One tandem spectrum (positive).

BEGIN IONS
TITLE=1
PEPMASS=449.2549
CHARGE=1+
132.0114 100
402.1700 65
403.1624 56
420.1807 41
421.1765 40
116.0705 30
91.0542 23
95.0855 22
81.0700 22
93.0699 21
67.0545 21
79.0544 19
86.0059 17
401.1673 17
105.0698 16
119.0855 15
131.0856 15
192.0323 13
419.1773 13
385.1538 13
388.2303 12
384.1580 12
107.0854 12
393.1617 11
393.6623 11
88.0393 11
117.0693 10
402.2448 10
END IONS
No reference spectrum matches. Formula: undetermined. By mass alone: 131.0856 C10H11+, 119.0855 C9H11+, 117.0693 C9H9+, 116.0705 C5H10NO2+, 107.0854 C8H11+, 105.0698 C8H9+, 95.0855 C7H11+, 93.0699 C7H9+, 91.0542 C7H7+, 88.0393 C3H6NO2+, 81.0700 C6H9+, 79.0544 C6H7+, 67.0545 C5H7+. Elutes at 351 s.

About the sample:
Sample origin: Homo sapiens
Instrument: Q Exactive
Study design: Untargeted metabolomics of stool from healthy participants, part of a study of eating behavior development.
Sample: method: C18 RP-UHPLC, Q Exactive, positive mode; material: stool; extract: ethanol-water (9:1); clinical group: healthy
Dataset: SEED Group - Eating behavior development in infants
